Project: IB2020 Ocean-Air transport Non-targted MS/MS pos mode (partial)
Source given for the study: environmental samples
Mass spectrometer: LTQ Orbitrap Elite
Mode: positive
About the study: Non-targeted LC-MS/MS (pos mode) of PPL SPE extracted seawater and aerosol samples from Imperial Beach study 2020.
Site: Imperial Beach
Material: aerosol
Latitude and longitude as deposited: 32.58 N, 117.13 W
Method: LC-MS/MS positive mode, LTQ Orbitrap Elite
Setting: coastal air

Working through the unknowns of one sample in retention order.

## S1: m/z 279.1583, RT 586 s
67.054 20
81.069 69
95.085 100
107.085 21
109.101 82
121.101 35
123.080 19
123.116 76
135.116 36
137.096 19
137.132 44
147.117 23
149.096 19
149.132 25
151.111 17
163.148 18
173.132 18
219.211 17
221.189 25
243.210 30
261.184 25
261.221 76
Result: C16H23O4+; most likely C16H22O4 as [M+H]+. No structure assigned. Estimated probability 0.75.
Peak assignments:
67.054 C5H7+
81.069 C6H9+
95.085 C7H11+
107.085 C8H11+
109.101 C8H13+
121.101 C9H13+
123.080 C8H11O+
123.116 C9H15+
135.116 C10H15+
137.096 C9H13O+
137.132 C10H17+
147.117 C11H15+
149.096 C10H13O+
149.132 C11H17+
151.111 C10H15O+
163.148 C12H19+
173.132 C13H17+

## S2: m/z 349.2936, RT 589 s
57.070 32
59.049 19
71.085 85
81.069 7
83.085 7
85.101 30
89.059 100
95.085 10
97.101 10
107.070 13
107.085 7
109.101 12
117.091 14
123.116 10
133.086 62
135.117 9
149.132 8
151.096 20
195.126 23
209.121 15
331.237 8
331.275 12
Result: Tentatively 2-[2-[2-(2-undecoxyethoxy)ethoxy]ethoxy]ethanol, CCCCCCCCCCCOCCOCCOCCOCCO or a related isomer (C19H40O5, [M+H]+). Likely class: Organooxygen compounds. Estimated probability 0.68.
Peak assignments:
57.070 C4H9+
59.049 C3H7O+
71.085 C5H11+
81.069 C6H9+
83.085 C6H11+
85.101 C6H13+
95.085 C7H11+
97.101 C7H13+
107.070 C4H11O3+
107.085 C8H11+
109.101 C8H13+
117.091 C6H13O2+
123.116 C9H15+
135.117 C10H15+
149.132 C11H17+
151.096 C6H15O4+
Ranked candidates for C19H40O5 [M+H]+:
2-[2-[2-(2-undecoxyethoxy)ethoxy]ethoxy]ethanol, CCCCCCCCCCCOCCOCCOCCOCCO, p=68%
none of these, p=32%

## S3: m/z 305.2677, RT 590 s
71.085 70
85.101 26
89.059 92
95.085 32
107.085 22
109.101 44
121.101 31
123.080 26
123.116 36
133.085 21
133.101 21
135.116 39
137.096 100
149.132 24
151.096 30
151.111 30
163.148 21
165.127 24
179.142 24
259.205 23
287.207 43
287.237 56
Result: C17H37O4+; most likely C17H36O4 as [M+H]+. No structure assigned. Estimated probability 0.90.
Peak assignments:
71.085 C5H11+
85.101 C6H13+
95.085 C7H11+
107.085 C8H11+
109.101 C8H13+
121.101 C9H13+
123.080 C8H11O+
123.116 C9H15+
133.101 C10H13+
135.116 C10H15+
137.096 C9H13O+
149.132 C11H17+
151.096 C6H15O4+
151.111 C10H15O+
163.148 C12H19+
165.127 C11H17O+
Ranked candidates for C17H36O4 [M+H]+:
2-[2-(2-undecoxyethoxy)ethoxy]ethanol, CCCCCCCCCCCOCCOCCOCCO, p=19%
none of these, p=81%

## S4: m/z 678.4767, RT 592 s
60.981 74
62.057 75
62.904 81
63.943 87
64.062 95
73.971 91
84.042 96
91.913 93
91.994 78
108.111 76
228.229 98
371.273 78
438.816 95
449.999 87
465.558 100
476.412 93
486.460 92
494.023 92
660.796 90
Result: Composition C35H68NO11+; not identified further. This scan alone may not settle the call.

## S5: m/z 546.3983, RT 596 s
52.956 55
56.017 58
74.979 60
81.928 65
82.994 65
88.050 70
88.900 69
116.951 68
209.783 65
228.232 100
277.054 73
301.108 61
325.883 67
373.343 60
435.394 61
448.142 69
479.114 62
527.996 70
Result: Composition C29H56NO8+; not identified further. This scan alone may not settle the call.

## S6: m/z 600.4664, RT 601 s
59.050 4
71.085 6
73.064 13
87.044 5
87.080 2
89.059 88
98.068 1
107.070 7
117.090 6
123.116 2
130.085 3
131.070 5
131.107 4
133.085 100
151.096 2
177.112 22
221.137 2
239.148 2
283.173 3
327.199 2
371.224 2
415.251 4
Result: Likely Polidocanol, CCCCCCCCCCCCOCCOCCOCCOCCOCCOCCOCCOCCOCCO or a close isomer (C30H62O10, [M+NH4]+). Estimated probability 0.85.
Peak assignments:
59.050 C3H7O+
71.085 C5H11+
73.064 C4H9O+
87.044 C4H7O2+
89.059 C4H9O2+
107.070 C4H11O3+
117.090 C6H13O2+
131.070 C6H11O3+
131.107 C7H15O2+
133.085 C6H13O3+
177.112 C8H17O4+
Ranked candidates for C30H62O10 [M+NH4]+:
Polidocanol, CCCCCCCCCCCCOCCOCCOCCOCCOCCOCCOCCOCCOCCO, p=85%
none of these, p=15%

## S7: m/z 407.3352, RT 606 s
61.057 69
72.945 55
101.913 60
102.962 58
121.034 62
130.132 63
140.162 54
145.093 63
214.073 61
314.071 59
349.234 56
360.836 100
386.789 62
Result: Composition C22H47O6+; not identified further. This scan alone may not settle the call.

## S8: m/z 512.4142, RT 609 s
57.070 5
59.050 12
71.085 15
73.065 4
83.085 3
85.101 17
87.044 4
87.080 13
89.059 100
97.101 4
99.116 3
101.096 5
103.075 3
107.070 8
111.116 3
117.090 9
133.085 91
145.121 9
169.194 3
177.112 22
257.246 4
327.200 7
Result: Tentatively Dodecylheptaglycol, CCCCCCCCCCCCOCCOCCOCCOCCOCCOCCOCCO or a related isomer (C26H54O8, [M+NH4]+). Estimated probability 0.67.
Peak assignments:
57.070 C4H9+
59.050 C3H7O+
71.085 C5H11+
85.101 C6H13+
87.044 C4H7O2+
87.080 C5H11O+
89.059 C4H9O2+
101.096 C6H13O+
107.070 C4H11O3+
117.090 C6H13O2+
133.085 C6H13O3+
145.121 C8H17O2+
177.112 C8H17O4+
327.200 C14H31O8+
Ranked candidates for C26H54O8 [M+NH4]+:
Dodecylheptaglycol, CCCCCCCCCCCCOCCOCCOCCOCCOCCOCCOCCO, p=67%
none of these, p=33%

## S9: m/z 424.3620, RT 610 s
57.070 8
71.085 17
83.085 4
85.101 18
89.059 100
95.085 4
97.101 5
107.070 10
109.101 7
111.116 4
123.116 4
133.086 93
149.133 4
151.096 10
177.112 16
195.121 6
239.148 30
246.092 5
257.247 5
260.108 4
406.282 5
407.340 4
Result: Likely Laureth-5, CCCCCCCCCCCCOCCOCCOCCOCCOCCO or a close isomer (C22H46O6, [M+NH4]+). Likely class: Organooxygen compounds. Estimated probability 0.79.
Peak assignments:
57.070 C4H9+
71.085 C5H11+
85.101 C6H13+
95.085 C7H11+
97.101 C7H13+
107.070 C4H11O3+
109.101 C8H13+
123.116 C9H15+
151.096 C6H15O4+
195.121 C8H19O5+
239.148 C10H23O6+
Ranked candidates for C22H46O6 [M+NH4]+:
Laureth-5, CCCCCCCCCCCCOCCOCCOCCOCCOCCO, p=79%
none of these, p=21%

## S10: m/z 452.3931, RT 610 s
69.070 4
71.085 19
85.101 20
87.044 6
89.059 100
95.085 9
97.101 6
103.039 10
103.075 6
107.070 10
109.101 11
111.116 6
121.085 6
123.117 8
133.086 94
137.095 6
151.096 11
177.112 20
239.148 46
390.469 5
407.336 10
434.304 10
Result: Likely CCCCCCCCCCCCCCOCCOCCOCCOCCOCCO or a close isomer (C24H50O6, [M+NH4]+). Likely class: Organooxygen compounds. Estimated probability 0.71.
Peak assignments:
69.070 C5H9+
71.085 C5H11+
85.101 C6H13+
87.044 C4H7O2+
95.085 C7H11+
97.101 C7H13+
103.039 C4H7O3+
103.075 C5H11O2+
107.070 C4H11O3+
109.101 C8H13+
111.116 C8H15+
121.085 C5H13O3+
123.117 C9H15+
137.095 C9H13O+
151.096 C6H15O4+
239.148 C10H23O6+
407.336 C22H47O6+ (loss of C2H7N)
Ranked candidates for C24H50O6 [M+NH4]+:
CCCCCCCCCCCCCCOCCOCCOCCOCCOCCO, p=71%
none of these, p=29%

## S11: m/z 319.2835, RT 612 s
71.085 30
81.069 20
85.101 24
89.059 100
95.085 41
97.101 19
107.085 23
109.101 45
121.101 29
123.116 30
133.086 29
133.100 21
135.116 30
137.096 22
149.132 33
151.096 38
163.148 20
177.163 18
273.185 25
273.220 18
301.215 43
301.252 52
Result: Tentatively Triethylene Glycol Monododecyl Ether, CCCCCCCCCCCCOCCOCCOCCO or a related isomer (C18H38O4, [M+H]+). Estimated probability 0.52.
Peak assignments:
71.085 C5H11+
81.069 C6H9+
85.101 C6H13+
95.085 C7H11+
97.101 C7H13+
107.085 C8H11+
109.101 C8H13+
121.101 C9H13+
123.116 C9H15+
133.100 C10H13+
135.116 C10H15+
137.096 C9H13O+
149.132 C11H17+
151.096 C6H15O4+
163.148 C12H19+

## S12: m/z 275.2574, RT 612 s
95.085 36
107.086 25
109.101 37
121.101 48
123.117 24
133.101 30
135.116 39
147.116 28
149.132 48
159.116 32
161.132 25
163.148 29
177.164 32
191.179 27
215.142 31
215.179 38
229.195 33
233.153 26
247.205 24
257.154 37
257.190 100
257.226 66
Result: Composition C16H35O3+; not identified further. This scan alone may not settle the call.

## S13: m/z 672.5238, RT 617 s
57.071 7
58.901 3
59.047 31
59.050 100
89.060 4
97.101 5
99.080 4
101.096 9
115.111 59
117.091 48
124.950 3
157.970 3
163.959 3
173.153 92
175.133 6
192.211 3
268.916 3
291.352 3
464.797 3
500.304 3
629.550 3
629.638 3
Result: C34H74NO11+; most likely C34H70O11 as [M+NH4]+. No structure assigned. Estimated probability 0.83.
Peak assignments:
57.071 C4H9+
59.050 C3H7O+
89.060 C4H9O2+
97.101 C7H13+
99.080 C6H11O+
101.096 C6H13O+
115.111 C7H15O+
117.091 C6H13O2+
173.153 C10H21O2+
175.133 C9H19O3+
Ranked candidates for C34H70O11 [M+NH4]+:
CCCCOC(C)COC(C)COC(C)COC(C)COC(C)COC(C)COC(C)COC(C)COC(C)COC(C)CO, p=23%
CCCCOCC(C)OCC(C)OCC(C)OCC(C)OCC(C)OCC(C)OCC(C)OCC(C)OCC(C)OCC(C)O (in silico), p=15%
none of these, p=62%

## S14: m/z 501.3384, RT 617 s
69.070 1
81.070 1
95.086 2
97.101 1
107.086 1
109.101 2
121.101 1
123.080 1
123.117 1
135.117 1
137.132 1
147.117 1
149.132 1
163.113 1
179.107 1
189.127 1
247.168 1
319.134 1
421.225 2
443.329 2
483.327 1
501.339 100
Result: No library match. No formula scored well. Precursor loses H2O to 483.327. Fragments with one fitting formula: 137.132 C10H17+, 123.117 C9H15+, 123.080 C8H11O+, 109.101 C8H13+, 97.101 C7H13+, 95.086 C7H11+.

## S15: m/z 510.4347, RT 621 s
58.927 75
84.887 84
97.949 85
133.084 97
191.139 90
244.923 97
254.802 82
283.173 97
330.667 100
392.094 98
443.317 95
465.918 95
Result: Composition C27H60NO7+; not identified further. This scan alone may not settle the call.
